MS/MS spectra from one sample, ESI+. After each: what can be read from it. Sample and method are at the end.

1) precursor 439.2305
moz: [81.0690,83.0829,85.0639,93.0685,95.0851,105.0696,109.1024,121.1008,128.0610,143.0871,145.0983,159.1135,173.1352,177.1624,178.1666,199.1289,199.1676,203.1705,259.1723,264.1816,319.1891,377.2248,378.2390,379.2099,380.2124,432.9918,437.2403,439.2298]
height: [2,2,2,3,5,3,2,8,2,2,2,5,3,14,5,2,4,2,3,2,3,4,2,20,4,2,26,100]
ion: ["C6H9+",null,"C5H9O+",null,"C7H11+","C8H9+",null,"C9H13+",null,null,null,null,null,"C13H21+",null,"C9H20NaO3+",null,null,null,null,"C19H27O4+",null,null,"C21H31O6+ (H5NaO2 lost)",null,null,null,"C21H36NaO8+ (precursor)"]
Interpretation: Tentative composition C21H36NaO8+. A better scan would help confirm this. Eluted at 243 s.

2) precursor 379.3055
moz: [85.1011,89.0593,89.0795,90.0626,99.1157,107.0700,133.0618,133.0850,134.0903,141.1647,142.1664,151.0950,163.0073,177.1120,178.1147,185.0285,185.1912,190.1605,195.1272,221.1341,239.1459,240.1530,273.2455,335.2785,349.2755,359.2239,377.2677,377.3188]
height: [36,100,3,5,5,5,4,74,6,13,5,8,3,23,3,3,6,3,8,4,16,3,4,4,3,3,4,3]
ion: ["C6H13+","C4H9O2+",null,null,"C7H15+","C4H11O3+",null,"C6H13O3+",null,null,null,null,null,"C8H17O4+",null,null,null,null,null,null,null,null,null,"C18H39O5+ (C2H4O lost)",null,null,null,null]
Interpretation: C20H43O6+; most likely C20H42O6 as [M+H]+. No structure assigned. Likely class: Organooxygen compounds. Eluted at 241 s.
Candidates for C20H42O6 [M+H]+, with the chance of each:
2-[2-[2-[2-(2-decoxyethoxy)ethoxy]ethoxy]ethoxy]ethanol, CCCCCCCCCCOCCOCCOCCOCCOCCO (0.30)
CCCCCCCCC(C)OCCOCCOCCOCCOCCO (0.17)
CCCCCCC(C)CCOCCOCCOCCOCCOCCO (0.04)
something else (0.49)

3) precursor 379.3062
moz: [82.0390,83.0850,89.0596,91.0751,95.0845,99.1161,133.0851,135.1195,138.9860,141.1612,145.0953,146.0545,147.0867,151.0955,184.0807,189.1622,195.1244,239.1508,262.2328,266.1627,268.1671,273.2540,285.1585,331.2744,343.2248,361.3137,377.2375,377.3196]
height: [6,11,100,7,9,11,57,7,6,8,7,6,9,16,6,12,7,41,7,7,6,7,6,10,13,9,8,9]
ion: [null,"C6H11+","C4H9O2+","C4H11O2+","C7H11+","C7H15+","C6H13O3+",null,null,null,null,null,null,"C6H15O4+",null,null,null,null,null,null,null,null,null,null,null,null,null,null]
Interpretation: Tentative composition C20H43O6+. Likely class: Organooxygen compounds. Eluted at 242 s.
Candidates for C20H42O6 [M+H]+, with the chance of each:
2-[2-[2-[2-(2-decoxyethoxy)ethoxy]ethoxy]ethoxy]ethanol, CCCCCCCCCCOCCOCCOCCOCCOCCO (0.43)
something else (0.57)

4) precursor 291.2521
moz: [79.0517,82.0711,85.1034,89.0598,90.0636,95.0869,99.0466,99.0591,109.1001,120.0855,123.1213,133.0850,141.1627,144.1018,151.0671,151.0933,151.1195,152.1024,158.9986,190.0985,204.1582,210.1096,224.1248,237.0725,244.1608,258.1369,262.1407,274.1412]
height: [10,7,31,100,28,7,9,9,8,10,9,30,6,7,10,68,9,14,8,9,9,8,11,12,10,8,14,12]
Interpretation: C16H35O4+; most likely C16H34O4 as [M+H]+. No structure assigned. Some main peaks are unassigned, so the spectrum may be mixed. Eluted at 244 s.

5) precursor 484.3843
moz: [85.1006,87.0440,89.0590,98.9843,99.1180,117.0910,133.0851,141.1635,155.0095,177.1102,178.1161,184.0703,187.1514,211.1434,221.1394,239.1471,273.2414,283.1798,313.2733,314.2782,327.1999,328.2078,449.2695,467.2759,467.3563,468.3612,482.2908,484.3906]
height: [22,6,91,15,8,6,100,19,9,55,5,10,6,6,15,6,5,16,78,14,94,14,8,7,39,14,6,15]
ion: ["C6H13+","C4H7O2+","C4H9O2+",null,null,"C6H13O2+","C6H13O3+","C10H21+",null,null,null,null,null,null,"C13H19NO2+•",null,null,null,null,null,"C14H31O8+",null,null,null,"C24H51O8+ (NH3 lost)",null,null,null]
Interpretation: [M+NH4]+ of C24H50O8; a weak lead is CCCCCCCCCCOCCOCCOCCOCCOCCOCCOCCO or something close to it. Likely class: Organooxygen compounds. Eluted at 232 s.
Candidates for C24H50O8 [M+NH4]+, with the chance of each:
CCCCCCCCCCOCCOCCOCCOCCOCCOCCOCCO (0.52)
CC(C)CCCCCCCOCCOCCOCCOCCOCCOCCOCCO (0.06)
something else (0.42)

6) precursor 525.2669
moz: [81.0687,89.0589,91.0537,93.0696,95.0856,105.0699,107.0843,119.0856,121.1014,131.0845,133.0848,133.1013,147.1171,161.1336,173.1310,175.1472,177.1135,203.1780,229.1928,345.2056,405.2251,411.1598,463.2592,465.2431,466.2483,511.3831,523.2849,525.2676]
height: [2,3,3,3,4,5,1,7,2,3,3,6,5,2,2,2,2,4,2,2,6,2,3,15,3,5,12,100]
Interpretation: Low-mass fragments fit 133.1013 C10H13+, 131.0845 C10H11+, 121.1014 C9H13+, 119.0856 C9H11+, 105.0699 C8H9+, 95.0856 C7H11+, 93.0696 C7H9+, 91.0537 C7H7+, 89.0589 C4H9O2+. Eluted at 234 s.

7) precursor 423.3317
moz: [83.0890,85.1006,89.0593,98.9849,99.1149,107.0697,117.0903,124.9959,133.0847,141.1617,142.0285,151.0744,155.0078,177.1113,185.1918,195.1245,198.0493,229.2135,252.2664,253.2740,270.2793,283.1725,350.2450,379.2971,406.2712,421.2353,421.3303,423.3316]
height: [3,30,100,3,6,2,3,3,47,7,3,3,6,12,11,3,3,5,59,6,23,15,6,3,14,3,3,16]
ion: [null,"C6H13+","C4H9O2+",null,null,null,null,null,"C6H13O3+",null,null,null,null,"C8H17O4+",null,null,null,null,null,null,null,null,null,null,null,null,null,"C22H47O7+ (precursor)"]
Interpretation: Tentative composition C22H47O7+. A better scan would help confirm this. Eluted at 239 s.
Candidates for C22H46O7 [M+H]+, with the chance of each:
CCCCCCCCCCOCCOCCOCCOCCOCCOCCO (0.25)
OCCCCCCCCCCCCOCCOCCOCCOCCOCCO (0.03)
something else (0.72)

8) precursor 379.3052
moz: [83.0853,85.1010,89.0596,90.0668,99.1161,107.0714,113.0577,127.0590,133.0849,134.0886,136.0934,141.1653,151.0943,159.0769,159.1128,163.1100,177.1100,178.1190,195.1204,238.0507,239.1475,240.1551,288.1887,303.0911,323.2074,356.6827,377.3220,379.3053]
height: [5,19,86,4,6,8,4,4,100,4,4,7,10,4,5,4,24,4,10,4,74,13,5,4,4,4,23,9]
ion: ["C6H11+","C6H13+","C4H9O2+",null,"C7H15+",null,null,null,"C6H13O3+",null,null,null,null,null,null,null,null,null,null,null,"C10H23O6+",null,null,null,null,null,null,"C20H43O6+ (precursor)"]
Interpretation: C20H43O6+; most likely C20H42O6 as [M+H]+. No structure assigned. A better scan would help confirm this. Eluted at 237 s.
Candidates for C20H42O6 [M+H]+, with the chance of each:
2-[2-[2-[2-(2-decoxyethoxy)ethoxy]ethoxy]ethoxy]ethanol, CCCCCCCCCCOCCOCCOCCOCCOCCO (0.28)
CC(C)CCCCCCCOCCOCCOCCOCCOCCO (0.06)
CCCCCCC(C)CCOCCOCCOCCOCCOCCO (0.04)
CCCCCCCC(C)COCCOCCOCCOCCOCCO (0.03)
something else (0.59)

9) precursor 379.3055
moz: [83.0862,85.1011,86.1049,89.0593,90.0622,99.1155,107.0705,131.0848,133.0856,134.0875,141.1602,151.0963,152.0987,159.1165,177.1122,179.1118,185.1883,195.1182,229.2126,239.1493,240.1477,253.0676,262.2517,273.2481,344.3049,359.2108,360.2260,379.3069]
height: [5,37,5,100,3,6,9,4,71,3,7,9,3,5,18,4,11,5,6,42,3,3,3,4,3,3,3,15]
ion: ["C6H11+","C6H13+",null,"C4H9O2+",null,null,"C4H11O3+",null,"C6H13O3+",null,null,"C6H15O4+",null,"C12H15+","C8H17O4+",null,null,null,null,null,null,null,null,null,null,null,null,"C20H43O6+ (precursor)"]
Interpretation: C20H43O6+; most likely C20H42O6 as [M+H]+. No structure assigned. Likely class: Organooxygen compounds. Eluted at 240 s.
Candidates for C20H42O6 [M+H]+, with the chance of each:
2-[2-[2-[2-(2-decoxyethoxy)ethoxy]ethoxy]ethoxy]ethanol, CCCCCCCCCCOCCOCCOCCOCCOCCO (0.30)
CCCCCCCCC(C)OCCOCCOCCOCCOCCO (0.17)
CCCCCCC(C)CCOCCOCCOCCOCCOCCO (0.04)
something else (0.49)

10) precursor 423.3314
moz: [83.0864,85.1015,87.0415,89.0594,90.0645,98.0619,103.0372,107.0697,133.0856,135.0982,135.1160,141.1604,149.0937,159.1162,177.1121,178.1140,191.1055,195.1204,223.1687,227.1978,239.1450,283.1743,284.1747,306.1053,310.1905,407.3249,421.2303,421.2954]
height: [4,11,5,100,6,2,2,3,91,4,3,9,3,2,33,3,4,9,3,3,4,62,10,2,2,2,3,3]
ion: [null,"C6H13+",null,"C4H9O2+",null,null,null,null,"C6H13O3+",null,null,null,null,null,"C8H17O4+",null,"C12H15O2+",null,null,null,null,"C12H27O7+",null,null,null,null,null,null]
Interpretation: [M+H]+ of C22H46O7; a weak lead is CCCCCCCCCCOCCOCCOCCOCCOCCOCCO or something close to it. Likely class: Organooxygen compounds. Eluted at 235 s.
Candidates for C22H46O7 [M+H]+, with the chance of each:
CCCCCCCCCCOCCOCCOCCOCCOCCOCCO (0.61)
CCCCCC(CCC)COCCOCCOCCOCCOCCOCCO (0.05)
something else (0.34)

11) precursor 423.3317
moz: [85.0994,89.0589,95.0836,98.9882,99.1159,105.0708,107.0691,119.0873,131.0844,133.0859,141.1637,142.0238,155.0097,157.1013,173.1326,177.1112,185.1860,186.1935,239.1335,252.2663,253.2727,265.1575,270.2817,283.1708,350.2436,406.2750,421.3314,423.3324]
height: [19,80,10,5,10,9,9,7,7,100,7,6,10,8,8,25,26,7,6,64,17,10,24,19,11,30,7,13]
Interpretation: C22H47O7+; most likely C22H46O7 as [M+H]+. No structure assigned. Eluted at 239 s.

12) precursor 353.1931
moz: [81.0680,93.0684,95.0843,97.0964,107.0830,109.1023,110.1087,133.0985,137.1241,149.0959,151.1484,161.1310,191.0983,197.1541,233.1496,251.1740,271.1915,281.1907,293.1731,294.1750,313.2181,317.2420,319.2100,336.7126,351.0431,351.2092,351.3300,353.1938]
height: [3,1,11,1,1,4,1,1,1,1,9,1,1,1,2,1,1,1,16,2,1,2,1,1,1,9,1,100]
ion: [null,null,"C7H11+",null,null,null,null,null,null,"C10H13O+","C11H19+",null,null,null,"C13H22NaO2+",null,null,null,"C17H25O4+ (H5NaO2 lost)",null,null,null,null,null,null,null,null,"C17H30NaO6+ (precursor)"]
Interpretation: Tentative composition C17H30NaO6+. A better scan would help confirm this. Eluted at 226 s.

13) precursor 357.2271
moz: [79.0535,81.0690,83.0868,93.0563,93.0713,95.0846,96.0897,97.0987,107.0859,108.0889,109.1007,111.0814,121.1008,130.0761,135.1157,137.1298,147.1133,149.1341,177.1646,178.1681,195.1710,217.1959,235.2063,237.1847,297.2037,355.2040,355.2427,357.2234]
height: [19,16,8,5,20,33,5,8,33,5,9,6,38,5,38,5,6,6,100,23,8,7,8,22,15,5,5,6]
ion: ["C6H7+","C6H9+",null,null,null,"C7H11+",null,null,"C8H11+",null,"C8H13+",null,"C9H13+",null,"C10H15+",null,null,null,null,null,null,null,null,"C15H25O2+",null,null,null,"C19H33O6+ (precursor)"]
Interpretation: C19H33O6+; most likely C19H32O6 as [M+H]+. No structure assigned. Eluted at 228 s.

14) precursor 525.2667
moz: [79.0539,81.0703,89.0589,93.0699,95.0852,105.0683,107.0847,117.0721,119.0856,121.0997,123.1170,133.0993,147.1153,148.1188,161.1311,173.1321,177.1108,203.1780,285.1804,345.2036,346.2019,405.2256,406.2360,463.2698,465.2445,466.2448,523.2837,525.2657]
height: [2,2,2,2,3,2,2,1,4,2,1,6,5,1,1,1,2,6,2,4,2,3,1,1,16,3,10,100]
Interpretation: Neutral losses: C2H4O2 to 465.2445, C6H12O6 to 345.2036. Low-mass fragments fit 173.1321 C13H17+, 123.1170 C9H15+, 119.0856 C9H11+, 107.0847 C8H11+, 95.0852 C7H11+, 93.0699 C7H9+, 89.0589 C4H9O2+, 81.0703 C6H9+, 79.0539 C6H7+. Eluted at 233 s.

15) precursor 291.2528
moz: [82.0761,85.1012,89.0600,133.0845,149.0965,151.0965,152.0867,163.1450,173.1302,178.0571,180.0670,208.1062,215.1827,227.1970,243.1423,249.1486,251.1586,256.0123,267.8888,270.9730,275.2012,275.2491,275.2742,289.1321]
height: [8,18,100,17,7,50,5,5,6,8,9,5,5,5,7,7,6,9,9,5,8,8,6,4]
ion: [null,"C6H13+",null,null,null,"C6H15O4+",null,null,null,null,null,null,null,null,null,null,null,null,null,null,null,null,null,null]
Interpretation: C16H35O4+; most likely C16H34O4 as [M+H]+. No structure assigned. A better scan would help confirm this. Eluted at 243 s.
Candidates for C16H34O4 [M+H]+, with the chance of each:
2-[2-(2-decoxyethoxy)ethoxy]ethanol, CCCCCCCCCCOCCOCCOCCO (0.40)
2-[2-[2-(3-methylnonoxy)ethoxy]ethoxy]ethanol, CCCCCCC(C)CCOCCOCCOCCO (0.03)
something else (0.57)

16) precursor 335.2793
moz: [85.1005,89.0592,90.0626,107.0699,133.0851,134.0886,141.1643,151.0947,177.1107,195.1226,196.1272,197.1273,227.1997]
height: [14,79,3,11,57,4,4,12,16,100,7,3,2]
ion: ["C6H13+",null,null,"C4H11O3+",null,null,"C10H21+",null,null,"C8H19O5+",null,null,null]
Interpretation: [M+H]+ of C18H38O5; a weak lead is 2-[2-[2-(2-decoxyethoxy)ethoxy]ethoxy]ethanol, CCCCCCCCCCOCCOCCOCCOCCO or something close to it. Likely class: Organooxygen compounds. Eluted at 239 s.
Candidates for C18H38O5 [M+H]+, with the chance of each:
2-[2-[2-(2-decoxyethoxy)ethoxy]ethoxy]ethanol, CCCCCCCCCCOCCOCCOCCOCCO (0.56)
2-[2-[2-[2-(3-methylnonoxy)ethoxy]ethoxy]ethoxy]ethanol, CCCCCCC(C)CCOCCOCCOCCOCCO (0.06)
2-[2-[2-[2-(2-methylnonoxy)ethoxy]ethoxy]ethoxy]ethanol, CCCCCCCC(C)COCCOCCOCCOCCO (0.03)
something else (0.35)

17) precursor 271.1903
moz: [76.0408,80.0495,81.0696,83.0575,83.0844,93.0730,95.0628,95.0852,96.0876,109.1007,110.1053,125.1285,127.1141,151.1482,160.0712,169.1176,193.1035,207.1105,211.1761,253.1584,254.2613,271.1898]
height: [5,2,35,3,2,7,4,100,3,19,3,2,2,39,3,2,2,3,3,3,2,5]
ion: [null,null,"C6H9+",null,null,null,null,"C7H11+",null,"C8H13+",null,null,null,"C11H19+",null,null,null,null,null,null,null,"C15H27O4+ (precursor)"]
Interpretation: C15H27O4+; most likely C15H26O4 as [M+H]+. No structure assigned. A better scan would help confirm this. Eluted at 225 s.

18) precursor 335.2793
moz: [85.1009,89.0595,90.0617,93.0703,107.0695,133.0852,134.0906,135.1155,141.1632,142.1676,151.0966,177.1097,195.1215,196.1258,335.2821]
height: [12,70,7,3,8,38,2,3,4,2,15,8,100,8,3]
ion: ["C6H13+",null,null,null,"C4H11O3+",null,null,null,"C10H21+",null,"C6H15O4+",null,"C8H19O5+",null,"C18H39O5+ (precursor)"]
Interpretation: [M+H]+ of C18H38O5; a weak lead is 2-[2-[2-(2-decoxyethoxy)ethoxy]ethoxy]ethanol, CCCCCCCCCCOCCOCCOCCOCCO or something close to it. Likely class: Organooxygen compounds. Eluted at 239 s.
Candidates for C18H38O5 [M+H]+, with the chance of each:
2-[2-[2-(2-decoxyethoxy)ethoxy]ethoxy]ethanol, CCCCCCCCCCOCCOCCOCCOCCO (0.55)
2-[2-[2-[2-(3-methylnonoxy)ethoxy]ethoxy]ethoxy]ethanol, CCCCCCC(C)CCOCCOCCOCCOCCO (0.06)
2-[2-[2-[2-(2-methylnonoxy)ethoxy]ethoxy]ethoxy]ethanol, CCCCCCCC(C)COCCOCCOCCOCCO (0.03)
something else (0.36)

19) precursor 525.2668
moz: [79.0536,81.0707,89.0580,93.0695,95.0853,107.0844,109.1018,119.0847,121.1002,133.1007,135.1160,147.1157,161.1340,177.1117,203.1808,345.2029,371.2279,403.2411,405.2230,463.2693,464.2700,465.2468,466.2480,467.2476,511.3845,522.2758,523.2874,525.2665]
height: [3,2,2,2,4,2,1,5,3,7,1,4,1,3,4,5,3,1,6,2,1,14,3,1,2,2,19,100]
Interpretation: Neutral losses: C6H12O6 to 345.2029. Low-mass fragments fit 135.1160 C10H15+, 133.1007 C10H13+, 121.1002 C9H13+, 119.0847 C9H11+, 95.0853 C7H11+, 93.0695 C7H9+, 79.0536 C6H7+. Eluted at 232 s.

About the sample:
Organism: Homo sapiens
MS platform: maXis
Sample metadata: treatment: diet with more than 30 types of plants; method: maXis QTOF LC-MS
Study: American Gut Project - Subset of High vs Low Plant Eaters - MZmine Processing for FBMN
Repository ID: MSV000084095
